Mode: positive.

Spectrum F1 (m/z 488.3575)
89.0596 100
359.2063 81 C18H31O7+
133.0857 72
121.0646 58 C8H9O+
471.3308 50 C26H47O7+ (loss of NH3)
165.0909 49 C10H13O2+
277.2159 41
233.1897 27 C16H25O+
119.0853 26 C9H11+
209.1167 19 C12H17O3+
177.1124 19
147.0803 15 C10H11O+
217.1224 11 C14H17O2+
401.1694 9
315.1800 6 C16H27O6+
321.2425 6
87.0440 6 C4H7O2+
271.1539 6 C14H23O5+
[M+NH4]+ of C26H46O7, probably CC(C)(C)CC(C)(C)c1ccc(OCCOCCOCCOCCOCCOCCO)cc1. RT 5.3 min.
Possible structures for C26H46O7 [M+NH4]+ (probability): CC(C)(C)CC(C)(C)c1ccc(OCCOCCOCCOCCOCCOCCO)cc1: 0.77 | not listed: 0.23

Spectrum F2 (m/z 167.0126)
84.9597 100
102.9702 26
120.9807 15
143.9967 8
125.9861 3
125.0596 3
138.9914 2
Likely inorganic or metal-containing ion. RT 5.3 min.

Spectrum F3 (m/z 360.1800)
163.0752 100 C10H11O2+
105.0334 40 C7H5O+
332.1023 8
345.1109 5
177.0907 3
317.0793 3
332.1395 3
300.0763 3
342.1231 2
318.0875 2
83.0128 2
319.0947 2
317.1160 2
209.1172 2
121.1013 2
149.0963 1
193.0314 1
194.0360 1
Best ion formula, uncertain: C20H26NO5+. RT 5.3 min.

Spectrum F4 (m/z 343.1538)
163.0752 100 C10H11O2+
105.0334 69 C7H5O+
231.0963 3
81.0698 2
95.0854 2
93.0697 1
121.1011 1
123.1166 1
177.0914 1
325.2115 1
91.0542 1
79.0544 1
277.2162 1
[M+H]+ of C20H22O5; best candidate, uncertain: Di(propylene glycol) dibenzoate, CC(COCC(C)OC(=O)c1ccccc1)OC(=O)c1ccccc1. Likely class: Benzene and substituted derivatives. RT 5.3 min.
Possible structures for C20H22O5 [M+H]+ (probability): Di(propylene glycol) dibenzoate, CC(COCC(C)OC(=O)c1ccccc1)OC(=O)c1ccccc1: 0.60 | 2-(2-benzoyloxypropoxy)propyl benzoate, CC(COC(=O)c1ccccc1)OCC(C)OC(=O)c1ccccc1: 0.11 | 3-(3-benzoyloxypropoxy)propyl benzoate, O=C(OCCCOCCCOC(=O)c1ccccc1)c1ccccc1: 0.10 | 2-(1-benzoyloxypropan-2-yloxy)propyl benzoate, CC(COC(=O)c1ccccc1)OC(C)COC(=O)c1ccccc1: 0.09 | not listed: 0.10

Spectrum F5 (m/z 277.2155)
277.2156 100 C18H29O2+ (precursor)
236.1642 76
93.0698 44 C7H9+
107.0854 28 C8H11+
81.0699 25 C6H9+
79.0543 23 C6H7+
166.0861 23
161.1323 18 C12H17+
121.1010 17 C9H13+
151.1116 17 C10H15O+
95.0490 16 C6H7O+
105.0698 16 C8H9+
135.1166 16 C10H15+
95.0854 16 C7H11+
147.1166 15 C11H15+
149.1323 15 C11H17+
133.1010 13 C10H13+
91.0541 12 C7H7+
Composition C18H29O2+; not identified further. RT 5.4 min.

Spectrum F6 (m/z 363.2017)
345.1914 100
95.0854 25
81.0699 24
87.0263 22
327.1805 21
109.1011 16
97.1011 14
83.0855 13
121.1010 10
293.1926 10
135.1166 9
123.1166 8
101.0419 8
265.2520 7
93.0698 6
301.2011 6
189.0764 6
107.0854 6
Mass differences fit H2O to 345.1914, 2 H2O to 327.1805. Low-mass fragments fit 135.1166 C10H15+, 123.1166 C9H15+, 121.1010 C9H13+, 109.1011 C8H13+, 107.0854 C8H11+, 97.1011 C7H13+, 95.0854 C7H11+, 93.0698 C7H9+, 83.0855 C6H11+, 81.0699 C6H9+. Ranked ion formulas (unconfirmed): C17H31O8+ (78% of fragment height); C18H27N4O4+ (78% of fragment height); C18H35O3S2+ (100% of fragment height). RT 5.4 min.

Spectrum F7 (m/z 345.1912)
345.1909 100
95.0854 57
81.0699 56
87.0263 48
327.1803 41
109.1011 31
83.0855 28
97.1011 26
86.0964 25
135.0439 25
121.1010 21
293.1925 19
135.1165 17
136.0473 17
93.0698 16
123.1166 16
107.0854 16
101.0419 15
Mass differences fit H2O to 327.1803. Low-mass fragments fit 135.1165 C10H15+, 123.1166 C9H15+, 121.1010 C9H13+, 109.1011 C8H13+, 107.0854 C8H11+, 97.1011 C7H13+, 95.0854 C7H11+, 93.0698 C7H9+, 86.0964 C5H12N+, 83.0855 C6H11+, 81.0699 C6H9+. RT 5.4 min.

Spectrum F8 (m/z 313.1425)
91.0542 100 C7H7+
149.0233 48 C8H5O3+
255.1207 2
283.1516 2
164.1070 1
270.1438 1
205.0855 1
165.1104 1
Likely Benzyl butyl phthalate, CCCCOC(=O)c1ccccc1C(=O)OCc1ccccc1 or a close isomer (C19H20O4, [M+H]+). RT 5.4 min.
Possible structures for C19H20O4 [M+H]+ (probability): Benzyl butyl phthalate, CCCCOC(=O)c1ccccc1C(=O)OCc1ccccc1: 0.86 | not listed: 0.14

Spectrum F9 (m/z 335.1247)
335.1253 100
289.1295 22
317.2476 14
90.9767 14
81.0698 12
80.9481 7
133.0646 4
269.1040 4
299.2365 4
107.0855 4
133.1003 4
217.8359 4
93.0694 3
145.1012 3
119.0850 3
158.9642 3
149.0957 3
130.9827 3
Best ion formula, uncertain: C19H20NaO4+. A better scan would help confirm this. RT 5.4 min.

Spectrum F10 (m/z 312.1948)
312.1948 100 C20H26NO2+ (precursor)
164.1068 42 C10H14NO+
269.1404 12 C17H19NO2+•
284.1641 7 C18H22NO2+ (loss of C2H4)
297.1714 6 C19H23NO2+•
268.1325 6 C17H18NO2+ (loss of C3H8)
270.1482 5 C17H20NO2+ (loss of C3H6)
271.1560 3
240.1015 3 C15H14NO2+ (loss of C5H12)
162.0912 2 C10H12NO+
296.1634 2 C19H22NO2+ (loss of CH4)
137.0959 2 C9H13O+
147.0800 2
254.1169 1
149.0959 1
294.1843 1
119.0854 1
227.0935 1
[M+H]+ of C20H25NO2; a weak lead is CC1=CC(=O)C(C(C)C)=CC1=Nc1cc(C(C)C)c(O)cc1C or something close to it. RT 5.5 min.
Possible structures for C20H25NO2 [M+H]+ (probability): CC1=CC(=O)C(C(C)C)=CC1=Nc1cc(C(C)C)c(O)cc1C: 0.41 | not listed: 0.59

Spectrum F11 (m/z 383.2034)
383.2041 100 C18H32NaO7+ (precursor)
115.0865 12
327.1407 9 C14H24NaO7+ (loss of C4H8)
267.1196 5 C12H20NaO5+
133.0647 4 C9H9O+
281.1353 3 C13H22NaO5+
342.2094 2
365.3161 2
269.1535 1
113.0599 1 C6H9O2+
207.0624 1 C9H12NaO4+
315.1911 1
Composition C18H32NaO7+; not identified further. Likely class: Carboxylic acids and derivatives. This ion alone may not settle the call. RT 5.5 min.

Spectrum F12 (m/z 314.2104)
119.0854 100 C9H11+
279.2313 59
261.2209 18
81.0699 18 C6H9+
95.0854 17 C7H11+
109.1010 14 C8H13+
297.2413 12
135.1166 11 C10H15+
107.0854 9 C8H11+
123.1165 8 C9H15+
243.2103 8 C18H27+ (loss of C2HNO2)
121.1011 8 C9H13+
97.1011 7 C7H13+
153.1274 7 C10H17O+
137.1323 6 C10H17+
93.0698 6 C7H9+
125.0960 6 C8H13O+
83.0856 5 C6H11+
Composition C20H28NO2+; not identified further. A better scan would help confirm this. RT 5.6 min.

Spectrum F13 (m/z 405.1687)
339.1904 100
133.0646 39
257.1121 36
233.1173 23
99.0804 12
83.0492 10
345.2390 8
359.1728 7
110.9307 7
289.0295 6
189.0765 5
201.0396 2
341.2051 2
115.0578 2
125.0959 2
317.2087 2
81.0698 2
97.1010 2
Low-mass fragments fit 99.0804 C6H11O+, 83.0492 C5H7O+. Ranked ion formulas (unconfirmed): C17H29N2O7S+ (74% of fragment height). RT 5.6 min.

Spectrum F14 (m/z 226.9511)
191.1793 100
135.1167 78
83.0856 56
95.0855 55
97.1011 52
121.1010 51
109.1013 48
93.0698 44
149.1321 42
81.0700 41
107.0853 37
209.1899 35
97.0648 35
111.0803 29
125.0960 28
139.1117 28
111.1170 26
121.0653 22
Probably not a sample metabolite as such: salt cluster ion, C3H3O6Na4+. A better scan would help confirm this. RT 5.6 min.

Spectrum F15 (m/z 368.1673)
368.1674 100 C22H26NO2S+ (precursor)
325.1125 18 C19H19NO2S+•
218.0632 10 C12H12NOS+
353.1440 6 C21H23NO2S+•
219.0711 4 C12H13NOS+•
335.1873 3 C22H25NO2+•
310.0886 2 C18H16NO2S+ (loss of C4H10)
194.0631 2 C10H12NOS+
320.1638 1 C21H22NO2+ (loss of CH4S)
292.1329 1 C19H18NO2+ (loss of C3H8S)
203.0394 1
161.0833 1
160.0756 1 C10H10NO+
338.1195 1 C20H20NO2S+ (loss of C2H6)
177.0367 1
334.1803 1
340.1358 1
185.0832 1
Ion C22H26NO2S+, likely [M+H]+ of C22H25NO2S; structure open. RT 5.6 min.

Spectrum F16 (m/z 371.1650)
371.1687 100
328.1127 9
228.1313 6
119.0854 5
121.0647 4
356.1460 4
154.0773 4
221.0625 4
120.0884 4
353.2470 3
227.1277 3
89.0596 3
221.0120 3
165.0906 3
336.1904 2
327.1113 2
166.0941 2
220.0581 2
Low-mass fragments fit 121.0647 C8H9O+, 119.0854 C9H11+, 89.0596 C4H9O2+. RT 5.6 min.

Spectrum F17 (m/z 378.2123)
343.1758 100 C17H27O7+ (loss of H2O + NH3)
175.0608 66 C7H11O5+
277.2157 50
104.9826 18 C2HO5+
337.1822 13
217.0714 13 C9H13O6+
309.1876 12
189.1120 8 C9H17O4+
355.1926 8
215.0920 8 C10H15O5+
107.0853 7 C8H11+
325.1638 7 C17H25O6+ (loss of 2 H2O + NH3)
109.1010 7 C8H13+
335.1656 7
141.0731 7
189.0762 6 C8H13O5+
125.0959 6 C8H13O+
151.1117 6 C10H15O+
Best ion formula, uncertain: C17H32NO8+. This spectrum alone may not be enough to confirm it. RT 5.7 min.

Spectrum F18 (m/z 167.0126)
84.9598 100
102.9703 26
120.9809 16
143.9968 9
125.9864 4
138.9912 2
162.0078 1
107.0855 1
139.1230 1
Likely inorganic or metal-containing ion. RT 5.7 min.

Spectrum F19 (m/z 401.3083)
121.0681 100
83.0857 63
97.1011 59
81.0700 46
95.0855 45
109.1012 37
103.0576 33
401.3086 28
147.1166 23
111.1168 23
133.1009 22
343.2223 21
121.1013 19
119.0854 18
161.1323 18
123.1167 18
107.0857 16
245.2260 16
Best ion formula, uncertain: C22H42NO5+. What was isolated is the M+1 isotope of that ion. RT 5.7 min.

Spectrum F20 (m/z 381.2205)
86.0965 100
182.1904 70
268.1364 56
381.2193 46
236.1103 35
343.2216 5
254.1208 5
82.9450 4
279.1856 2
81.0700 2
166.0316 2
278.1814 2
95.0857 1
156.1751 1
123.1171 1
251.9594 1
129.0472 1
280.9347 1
Ranked ion formulas (unconfirmed): C20H33N2O3S+ (85% of fragment height). If right, neutral C20H32N2O3S, [M+H]+. If C20H33N2O3S+: assigned ions: 268.1364 C14H22NO2S+, 254.1208 C13H20NO2S+, 236.1103 C13H18NOS+, 182.1904 C12H24N+, 86.0965 C5H12N+. RT 5.8 min.

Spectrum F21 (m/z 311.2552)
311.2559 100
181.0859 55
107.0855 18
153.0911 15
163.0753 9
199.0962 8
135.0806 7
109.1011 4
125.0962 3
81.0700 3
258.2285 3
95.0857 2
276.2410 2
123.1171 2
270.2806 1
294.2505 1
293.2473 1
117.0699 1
Composition C17H36NaO3+; not identified further. This ion alone may not settle the call. RT 5.8 min.

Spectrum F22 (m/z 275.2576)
89.0598 100
107.0703 83 C4H11O3+
85.1013 35 C6H13+
257.2263 10
161.1156 3
80.9478 2
95.0855 2
93.0699 2
228.2805 1
81.0698 1
108.0149 1
83.0488 1
Likely 2-(2-dodecoxyethoxy)ethanol, CCCCCCCCCCCCOCCOCCO or a close isomer (C16H34O3, [M+H]+). RT 5.8 min.
Possible structures for C16H34O3 [M+H]+ (probability): 2-(2-dodecoxyethoxy)ethanol, CCCCCCCCCCCCOCCOCCO: 0.75 | not listed: 0.25

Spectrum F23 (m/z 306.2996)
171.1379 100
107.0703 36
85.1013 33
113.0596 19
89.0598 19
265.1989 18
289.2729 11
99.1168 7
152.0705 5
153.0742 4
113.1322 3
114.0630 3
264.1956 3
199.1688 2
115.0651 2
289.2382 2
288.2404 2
Composition C17H40NO3+; not identified further. A better scan would help confirm this. Much of the strong signal is not assigned to this ion. RT 5.8 min.

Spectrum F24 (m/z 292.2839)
107.0703 100 C4H11O3+
89.0597 64
85.1013 20 C6H13+
275.2573 18 C16H35O3+ (loss of NH3)
111.1173 1
250.1877 1
97.1015 1
[M+NH4]+ of C16H34O3; a weak lead is 2-(2-dodecoxyethoxy)ethanol, CCCCCCCCCCCCOCCOCCO or something close to it. Likely class: Organooxygen compounds. RT 5.8 min.
Possible structures for C16H34O3 [M+NH4]+ (probability): 2-(2-dodecoxyethoxy)ethanol, CCCCCCCCCCCCOCCOCCO: 0.54 | 2-[2-(10-methylundecoxy)ethoxy]ethanol, CC(C)CCCCCCCCCOCCOCCO: 0.04 | 2-[2-(9-methylundecoxy)ethoxy]ethanol, CCC(C)CCCCCCCCOCCOCCO: 0.03 | not listed: 0.39

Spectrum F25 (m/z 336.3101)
89.0598 100
151.0966 79 C6H15O4+
133.0860 32
319.2841 27 C18H39O4+ (loss of NH3)
85.1012 26 C6H13+
107.0701 6 C4H11O3+
123.1170 3
226.9545 3
81.0696 3
193.1050 3
192.1014 2
158.9646 2
99.1169 2
Likely Triethylene Glycol Monododecyl Ether, CCCCCCCCCCCCOCCOCCOCCO or a close isomer (C18H38O4, [M+NH4]+). RT 5.8 min.
Possible structures for C18H38O4 [M+NH4]+ (probability): Triethylene Glycol Monododecyl Ether, CCCCCCCCCCCCOCCOCCOCCO: 0.72 | 2-[2-[2-(10-methylundecoxy)ethoxy]ethoxy]ethanol, CC(C)CCCCCCCCCOCCOCCOCCO: 0.06 | 2-[2-[2-(3-methylundecoxy)ethoxy]ethoxy]ethanol, CCCCCCCCC(C)CCOCCOCCOCCO: 0.05 | 2-[2-[2-(9-methylundecoxy)ethoxy]ethoxy]ethanol, CCC(C)CCCCCCCCOCCOCCOCCO: 0.04 | 2-[2-[2-(5-methylundecoxy)ethoxy]ethoxy]ethanol, CCCCCCC(C)CCCCOCCOCCOCCO: 0.03 | not listed: 0.10

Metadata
Source: Homo sapiens
Mass spectrometer: Q Exactive
Clinical group: no disease reported
Material: tooth powder
Method: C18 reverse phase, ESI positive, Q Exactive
Extract: methanol-water (1:1)
Title: phase2 1000 teeth
